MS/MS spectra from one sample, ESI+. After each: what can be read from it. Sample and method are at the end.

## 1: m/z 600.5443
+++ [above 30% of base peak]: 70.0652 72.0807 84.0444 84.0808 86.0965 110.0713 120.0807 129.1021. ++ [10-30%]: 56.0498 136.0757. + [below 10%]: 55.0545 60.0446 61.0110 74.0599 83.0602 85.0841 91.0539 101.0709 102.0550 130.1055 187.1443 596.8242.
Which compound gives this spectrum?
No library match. Formula: undetermined. Fragments with one fitting formula: 136.0757 C8H10NO+, 129.1021 C6H13N2O+, 120.0807 C8H10N+, 110.0713 C5H8N3+, 102.0550 C4H8NO2+, 101.0709 C4H9N2O+, 86.0965 C5H12N+, 84.0808 C5H10N+, 84.0444 C4H6NO+, 74.0599 C3H8NO+, 72.0807 C4H10N+, 70.0652 C4H8N+, 56.0498 C3H6N+, 55.0545 C4H7+. Often a marker: 120.0807 (phenylalanine immonium), 110.0713 (histidine immonium), 86.0965 (leucine or isoleucine immonium); isomers are possible. tR 2.6 min.

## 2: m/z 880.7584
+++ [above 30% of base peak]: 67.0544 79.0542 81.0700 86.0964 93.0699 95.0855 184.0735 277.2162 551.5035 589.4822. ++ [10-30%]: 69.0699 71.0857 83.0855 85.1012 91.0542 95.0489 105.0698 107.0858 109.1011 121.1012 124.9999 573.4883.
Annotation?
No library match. Formula: undetermined. Fragments with one fitting formula: 121.1012 C9H13+, 109.1011 C8H13+, 107.0858 C8H11+, 105.0698 C8H9+, 95.0855 C7H11+, 95.0489 C6H7O+, 93.0699 C7H9+, 91.0542 C7H7+, 86.0964 C5H12N+, 85.1012 C6H13+, 83.0855 C6H11+, 81.0700 C6H9+, 79.0542 C6H7+, 71.0857 C5H11+, 69.0699 C5H9+, 67.0544 C5H7+. Often a marker: 91.0542 (benzyl or tropylium); isomers are possible. tR 4.1 min.

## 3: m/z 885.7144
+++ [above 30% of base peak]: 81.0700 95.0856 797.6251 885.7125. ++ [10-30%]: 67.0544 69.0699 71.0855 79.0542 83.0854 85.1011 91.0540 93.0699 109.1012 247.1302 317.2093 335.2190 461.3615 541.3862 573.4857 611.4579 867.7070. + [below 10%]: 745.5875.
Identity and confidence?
Tentatively the lipid HexCer 42:1;O4 (C48H93NO10, [M+CH3CN+H]+). Another ion of the same compound would help confirm this. Estimated probability 0.51. tR 4.3 min.
Peak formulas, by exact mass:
885.7125: C50H97N2O10+ (precursor)
797.6251: C45H85N2O9+ loss of C5H12O
573.4857: C32H65N2O6+
541.3862: C29H53N2O7+
461.3615: C29H49O4+
109.1012: C8H13+
95.0856: C7H11+
93.0699: C7H9+
91.0540: C7H7+
85.1011: C6H13+
83.0854: C6H11+
81.0700: C6H9+
79.0542: C6H7+
71.0855: C5H11+
69.0699: C5H9+
67.0544: C5H7+

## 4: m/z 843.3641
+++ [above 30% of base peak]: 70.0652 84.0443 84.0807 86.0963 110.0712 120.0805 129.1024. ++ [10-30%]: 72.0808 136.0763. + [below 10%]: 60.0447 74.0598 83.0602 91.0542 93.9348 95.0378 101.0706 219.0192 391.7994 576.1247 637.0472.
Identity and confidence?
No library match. Formula: undetermined. Fragments with one fitting formula: 129.1024 C6H13N2O+, 120.0805 C8H10N+, 110.0712 C5H8N3+, 101.0706 C4H9N2O+, 91.0542 C7H7+, 86.0963 C5H12N+, 84.0807 C5H10N+, 84.0443 C4H6NO+, 83.0602 C4H7N2+, 74.0598 C3H8NO+, 72.0808 C4H10N+, 70.0652 C4H8N+, 60.0447 C2H6NO+. Often a marker: 120.0805 (phenylalanine immonium), 110.0712 (histidine immonium), 86.0963 (leucine or isoleucine immonium); isomers are possible. tR 6.3 min.

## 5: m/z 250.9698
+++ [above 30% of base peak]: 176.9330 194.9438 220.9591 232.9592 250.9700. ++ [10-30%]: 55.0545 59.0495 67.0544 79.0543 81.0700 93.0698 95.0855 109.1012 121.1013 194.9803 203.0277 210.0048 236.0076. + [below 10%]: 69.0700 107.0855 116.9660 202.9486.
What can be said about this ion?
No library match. Ranked ion formulas (unconfirmed): C11H8BrO2+, score 0.53; C9H9Cl2O2S+, score 0.17; C5H4N2O8P+, score 0.14. Under C11H8BrO2+: fragments: 232.9592 C11H6BrO+, 220.9591 C10H6BrO+, 194.9803 C9H8Br+, 194.9438 C8H4BrO+. Mass differences fit H2O to 232.9592, CH2O to 220.9591. tR 1.2 min.

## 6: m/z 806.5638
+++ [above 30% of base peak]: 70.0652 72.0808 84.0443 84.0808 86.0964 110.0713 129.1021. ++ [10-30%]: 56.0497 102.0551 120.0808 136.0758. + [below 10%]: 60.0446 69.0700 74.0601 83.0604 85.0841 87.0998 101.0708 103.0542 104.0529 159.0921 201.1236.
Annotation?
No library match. Formula: undetermined. Fragments with one fitting formula: 159.0921 C10H11N2+, 136.0758 C8H10NO+, 129.1021 C6H13N2O+, 120.0808 C8H10N+, 110.0713 C5H8N3+, 102.0551 C4H8NO2+, 101.0708 C4H9N2O+, 86.0964 C5H12N+, 84.0808 C5H10N+, 84.0443 C4H6NO+, 83.0604 C4H7N2+, 74.0601 C3H8NO+, 72.0808 C4H10N+, 70.0652 C4H8N+, 56.0497 C3H6N+. Often a marker: 120.0808 (phenylalanine immonium), 110.0713 (histidine immonium), 86.0964 (leucine or isoleucine immonium); isomers are possible. tR 6.2 min.

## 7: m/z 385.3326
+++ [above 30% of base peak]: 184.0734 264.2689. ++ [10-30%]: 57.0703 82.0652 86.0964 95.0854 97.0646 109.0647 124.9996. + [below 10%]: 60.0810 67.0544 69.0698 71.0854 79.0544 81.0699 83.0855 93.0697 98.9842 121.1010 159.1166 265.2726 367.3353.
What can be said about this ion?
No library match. Formula: undetermined. Fragments with one fitting formula: 121.1010 C9H13+, 109.0647 C7H9O+, 97.0646 C6H9O+, 95.0854 C7H11+, 93.0697 C7H9+, 86.0964 C5H12N+, 83.0855 C6H11+, 82.0652 C5H8N+, 81.0699 C6H9+, 79.0544 C6H7+, 71.0854 C5H11+, 67.0544 C5H7+, 57.0703 C4H9+. tR 3.2 min.

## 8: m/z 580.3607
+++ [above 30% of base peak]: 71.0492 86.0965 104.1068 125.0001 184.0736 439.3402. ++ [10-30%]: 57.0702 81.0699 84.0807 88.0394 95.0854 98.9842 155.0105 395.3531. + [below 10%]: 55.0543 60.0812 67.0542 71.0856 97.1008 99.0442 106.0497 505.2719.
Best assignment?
Tentative composition C28H55NO9P+. Class: Glycerophospholipids. Estimated probability 0.81. tR 3.1 min.
Peak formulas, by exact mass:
439.3402: C26H47O5+
395.3531: C25H47O3+
184.0736: C5H15NO4P+
155.0105: C3H8O5P+
125.0001: C2H6O4P+
106.0497: C3H8NO3+
104.1068: C5H14NO+
99.0442: C5H7O2+
98.9842: H4O4P+
97.1008: C7H13+
95.0854: C7H11+
88.0394: C3H6NO2+
86.0965: C5H12N+
84.0807: C5H10N+
81.0699: C6H9+
71.0856: C5H11+
71.0492: C4H7O+
67.0542: C5H7+
60.0812: C3H10N+
57.0702: C4H9+
55.0543: C4H7+

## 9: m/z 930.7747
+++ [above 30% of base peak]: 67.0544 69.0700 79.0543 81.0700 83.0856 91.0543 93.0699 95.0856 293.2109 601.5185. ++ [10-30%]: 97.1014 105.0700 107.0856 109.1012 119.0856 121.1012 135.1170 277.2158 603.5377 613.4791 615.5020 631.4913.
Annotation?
Tentative composition C57H104NO8+. Estimated probability 0.57. tR 4.0 min.
Peak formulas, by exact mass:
631.4913: C39H67O6+
601.5185: C39H69O4+
293.2109: C18H29O3+
277.2158: C18H29O2+
135.1170: C10H15+
121.1012: C9H13+
119.0856: C9H11+
109.1012: C8H13+
107.0856: C8H11+
105.0700: C8H9+
97.1014: C7H13+
95.0856: C7H11+
93.0699: C7H9+
91.0543: C7H7+
83.0856: C6H11+
81.0700: C6H9+
79.0543: C6H7+
69.0700: C5H9+
67.0544: C5H7+

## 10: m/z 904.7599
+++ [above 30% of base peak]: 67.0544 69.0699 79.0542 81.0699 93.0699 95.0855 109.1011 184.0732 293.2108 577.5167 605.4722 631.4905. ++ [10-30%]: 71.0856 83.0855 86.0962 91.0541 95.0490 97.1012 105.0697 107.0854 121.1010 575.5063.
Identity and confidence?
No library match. Formula: undetermined. Fragments with one fitting formula: 121.1010 C9H13+, 109.1011 C8H13+, 107.0854 C8H11+, 105.0697 C8H9+, 97.1012 C7H13+, 95.0855 C7H11+, 95.0490 C6H7O+, 93.0699 C7H9+, 91.0541 C7H7+, 86.0962 C5H12N+, 83.0855 C6H11+, 81.0699 C6H9+, 79.0542 C6H7+, 71.0856 C5H11+, 69.0699 C5H9+, 67.0544 C5H7+. Often a marker: 91.0541 (benzyl or tropylium); isomers are possible. tR 3.9 min.

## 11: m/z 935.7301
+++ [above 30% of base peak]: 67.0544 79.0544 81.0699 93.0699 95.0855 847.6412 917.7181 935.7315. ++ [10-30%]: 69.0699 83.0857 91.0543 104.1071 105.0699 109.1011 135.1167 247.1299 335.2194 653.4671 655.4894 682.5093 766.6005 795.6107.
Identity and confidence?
Tentative composition C57H100NaO8+. tR 3.9 min.
Peak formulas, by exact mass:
935.7315: C57H100NaO8+ (precursor)
917.7181: C57H98NaO7+ loss of H2O
847.6412: C52H88NaO7+ loss of C5H12O
655.4894: C39H68NaO6+
335.2194: C18H32NaO4+
247.1299: C13H20NaO3+
135.1167: C10H15+
109.1011: C8H13+
105.0699: C8H9+
95.0855: C7H11+
93.0699: C7H9+
91.0543: C7H7+
83.0857: C6H11+
81.0699: C6H9+
79.0544: C6H7+
69.0699: C5H9+
67.0544: C5H7+

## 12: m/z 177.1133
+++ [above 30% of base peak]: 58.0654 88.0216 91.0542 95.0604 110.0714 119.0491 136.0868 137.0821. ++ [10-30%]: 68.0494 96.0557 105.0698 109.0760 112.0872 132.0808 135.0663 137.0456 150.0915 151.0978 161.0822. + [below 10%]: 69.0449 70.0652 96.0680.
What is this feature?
Tentative composition C9H13N4+. Estimated probability 0.69. tR 4.0 min.
Peak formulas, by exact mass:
161.0822: C8H9N4+ loss of CH4
151.0978: C7H11N4+ loss of C2H2
137.0821: C6H9N4+ loss of C3H4
136.0868: C7H10N3+ loss of C2H3N
135.0663: C6H7N4+ loss of C3H6
112.0872: C5H10N3+ loss of C4H3N
110.0714: C5H8N3+ loss of C4H5N
109.0760: C6H9N2+ loss of C3H4N2
96.0557: C4H6N3+ loss of C5H7N
95.0604: C5H7N2+ loss of C4H6N2
91.0542: C7H7+ loss of C2H6N4
70.0652: C4H8N+
69.0449: C3H5N2+
68.0494: C4H6N+
58.0654: C3H8N+

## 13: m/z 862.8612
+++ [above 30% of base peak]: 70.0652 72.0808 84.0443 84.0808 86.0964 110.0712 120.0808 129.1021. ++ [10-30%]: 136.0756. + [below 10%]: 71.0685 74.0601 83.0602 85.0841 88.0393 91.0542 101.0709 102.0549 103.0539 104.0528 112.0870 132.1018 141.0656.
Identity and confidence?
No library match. Formula: undetermined. Fragments with one fitting formula: 141.0656 C6H9N2O2+, 136.0756 C8H10NO+, 129.1021 C6H13N2O+, 120.0808 C8H10N+, 110.0712 C5H8N3+, 103.0539 C8H7+, 102.0549 C4H8NO2+, 101.0709 C4H9N2O+, 91.0542 C7H7+, 86.0964 C5H12N+, 84.0808 C5H10N+, 84.0443 C4H6NO+, 83.0602 C4H7N2+, 74.0601 C3H8NO+, 72.0808 C4H10N+, 70.0652 C4H8N+. Often a marker: 136.0756 (tyrosine immonium), 120.0808 (phenylalanine immonium), 110.0712 (histidine immonium); isomers are possible. tR 6.1 min.

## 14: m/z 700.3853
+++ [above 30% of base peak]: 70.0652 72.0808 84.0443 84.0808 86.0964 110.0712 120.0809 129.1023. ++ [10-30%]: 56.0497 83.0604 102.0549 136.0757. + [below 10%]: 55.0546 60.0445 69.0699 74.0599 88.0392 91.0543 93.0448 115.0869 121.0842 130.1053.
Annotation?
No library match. Formula: undetermined. Fragments with one fitting formula: 136.0757 C8H10NO+, 129.1023 C6H13N2O+, 120.0809 C8H10N+, 110.0712 C5H8N3+, 102.0549 C4H8NO2+, 93.0448 C5H5N2+, 86.0964 C5H12N+, 84.0808 C5H10N+, 84.0443 C4H6NO+, 83.0604 C4H7N2+, 74.0599 C3H8NO+, 72.0808 C4H10N+, 70.0652 C4H8N+, 69.0699 C5H9+, 60.0445 C2H6NO+, 56.0497 C3H6N+. Often a marker: 136.0757 (tyrosine immonium), 120.0809 (phenylalanine immonium), 110.0712 (histidine immonium); isomers are possible. tR 2.5 min.

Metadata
Acquired on: Q Exactive
This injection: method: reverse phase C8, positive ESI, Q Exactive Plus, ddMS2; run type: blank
Dataset: Mice GIMap Large-Intestine Positive
